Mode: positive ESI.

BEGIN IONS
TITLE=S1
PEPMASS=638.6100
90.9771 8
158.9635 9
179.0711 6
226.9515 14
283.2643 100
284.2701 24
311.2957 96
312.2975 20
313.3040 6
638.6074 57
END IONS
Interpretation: Candidate ion formulas, none certain: C40H80NO4+ (43% of fragment height). Under C40H80NO4+: main product ions: 311.2957 C20H39O2+, 283.2643 C18H35O2+. RT = 703 s

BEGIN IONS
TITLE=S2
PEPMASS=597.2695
157.0979 6 C7H13N2O2+
225.1038 6 C14H13N2O+
297.1248 69 C17H17N2O3+
298.1281 16
299.1395 16 C17H19N2O3+
311.1399 67 C18H19N2O3+
312.1414 9
313.1562 6 C18H21N2O3+
505.2232 5 C31H29N4O3+ (loss of C3H8O3)
597.2720 100 C34H37N4O6+ precursor
END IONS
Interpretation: C34H37N4O6+; most likely C34H36N4O6 as [M+H]+. No structure assigned. (p = 0.88). RT = 346 s.
Chance of each structure for C34H36N4O6 [M+H]+: C=CC1=C(C)C(C=c2[nH]c(=Cc3[nH]c(C=C4NC(=O)C(C)=C4C=C)c(C)c3CCC(=O)O)c(CCC(=O)OC)c2C)=NC1=O (in silico) 5% | C=CC1=C(C)C(C=c2[nH]c(=Cc3[nH]c(C=C4NC(=O)C(C)=C4C=C)c(C)c3CCC(=O)OC)c(CCC(=O)O)c2C)=NC1=O (in silico) 5% | something else 90%

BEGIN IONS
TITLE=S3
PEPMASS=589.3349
151.0764 13 C9H11O2+
162.0231 4
203.1051 8 C11H16NaO2+
205.1224 4
217.1213 8 C12H18NaO2+
413.3032 100 C25H42NaO3+
414.3056 28
505.2257 4
531.3433 4
589.3342 7 C31H50NaO9+ precursor
END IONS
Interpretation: Tentative composition C31H50NaO9+. (p = 0.59). RT = 413 s

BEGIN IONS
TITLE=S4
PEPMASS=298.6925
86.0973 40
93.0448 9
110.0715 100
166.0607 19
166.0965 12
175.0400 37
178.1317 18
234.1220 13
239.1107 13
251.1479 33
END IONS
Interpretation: Fragments with one fitting formula: 93.0448 C5H5N2+, 86.0973 C5H12N+. Possible markers: 86.0973 (leucine or isoleucine immonium). RT = 172 s

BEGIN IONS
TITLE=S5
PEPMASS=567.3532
123.0441 14 C7H7O2+
391.3217 100 C25H43O3+
392.3259 28
393.3255 4
415.3186 13
427.3206 4
456.3230 4
457.3312 5 C29H45O4+
467.3147 5
495.3112 3
END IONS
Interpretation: Tentative composition C31H51O9+. (p = 0.75). RT = 413 s

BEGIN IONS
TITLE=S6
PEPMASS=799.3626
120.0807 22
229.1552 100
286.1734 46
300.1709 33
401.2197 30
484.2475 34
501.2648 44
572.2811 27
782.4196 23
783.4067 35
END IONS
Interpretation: Fragments with one fitting formula: 120.0807 C8H10N+. Possible markers: 120.0807 (phenylalanine immonium). RT = 216 s

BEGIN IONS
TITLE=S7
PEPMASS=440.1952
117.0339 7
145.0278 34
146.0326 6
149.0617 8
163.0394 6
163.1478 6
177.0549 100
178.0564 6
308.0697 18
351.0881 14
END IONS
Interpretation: Not annotated. RT = 289 s

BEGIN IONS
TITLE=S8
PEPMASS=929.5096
141.0194 21 C6H5O4+
149.1331 15 C11H17+
207.1753 25 C14H23O+
233.1907 18 C16H25O+
421.3488 56 C30H45O+
422.3488 20
439.3580 100 C30H47O2+
440.3602 36
457.3683 91 C30H49O3+
458.3715 29
END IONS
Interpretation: C47H77O18+; most likely C47H76O18 as [M+H]+. No structure assigned. (p = 0.98). RT = 276 s.
Chance of each structure for C47H76O18 [M+H]+: CC1OC(OC2C(OC3C(OC4CCC5(C)C(CCC6(C)C5CC=C5C7CC(C)(CO)CC(O)C7(C)CCC56C)C4(C)CO)OC(C(=O)O)C(O)C3O)OCC(O)C2O)C(O)C(O)C1O 28% | CC1OC(OC2C(OC3C(OC4CCC5(C)C(CCC6(C)C5CC=C5C7CC(C)(C)C(O)C(O)C7(C)CCC56C)C4(C)CO)OC(C(=O)O)C(O)C3O)OCC(O)C2O)C(O)C(O)C1O 3% | something else 69%

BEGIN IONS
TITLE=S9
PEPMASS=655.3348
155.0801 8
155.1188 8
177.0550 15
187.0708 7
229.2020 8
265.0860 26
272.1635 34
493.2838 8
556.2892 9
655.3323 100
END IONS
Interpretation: Mass differences fit C6H10O5 to 493.2838. Fragments with one fitting formula: 155.1188 C8H15N2O+. RT = 151 s

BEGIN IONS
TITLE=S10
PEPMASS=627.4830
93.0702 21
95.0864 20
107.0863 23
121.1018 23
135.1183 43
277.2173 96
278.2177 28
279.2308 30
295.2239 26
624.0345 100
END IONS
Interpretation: Fragments with one fitting formula: 121.1018 C9H13+, 107.0863 C8H11+, 95.0864 C7H11+, 93.0702 C7H9+. RT = 416 s

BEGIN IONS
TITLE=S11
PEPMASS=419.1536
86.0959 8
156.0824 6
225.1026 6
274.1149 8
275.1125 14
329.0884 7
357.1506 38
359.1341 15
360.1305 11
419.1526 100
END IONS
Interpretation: Candidate ion formulas, none certain: C20H21F2N4O4+ (95% of fragment height). The first would be C20H20F2N4O4 as [M+H]+. Under C20H21F2N4O4+: peaks explained: 274.1149 C15H14F2N3+, 225.1026 C14H13N2O+, 156.0824 C8H11FNO+, 86.0959 C5H12N+. Mass differences fit C2H4O2 to 359.1341. RT = 136 s

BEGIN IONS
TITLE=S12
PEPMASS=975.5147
141.0180 24 C6H5O4+
163.0605 32 C6H11O5+
207.0653 14 C11H11O4+
381.3146 13 C27H41O+
421.3472 42 C30H45O+
439.3559 100
440.3578 28
457.3669 83 C30H49O3+
458.3693 35
615.3865 16
END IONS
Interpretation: C48H79O20+; most likely C48H78O20 as [M+H]+. No structure assigned. (p = 0.92). RT = 232 s

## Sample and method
Species: Mus musculus
Mass spectrometer: maXis
Study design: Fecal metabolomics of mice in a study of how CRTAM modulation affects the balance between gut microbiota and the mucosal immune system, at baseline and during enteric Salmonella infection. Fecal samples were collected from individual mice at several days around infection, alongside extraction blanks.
Time: day 0
Material: feces
Method: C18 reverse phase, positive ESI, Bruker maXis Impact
Sex: male
Extract: 50% methanol
Health: healthy
Treatment: Salmonella infection
Project: SEED - Mouse Fecal Samples
Accession: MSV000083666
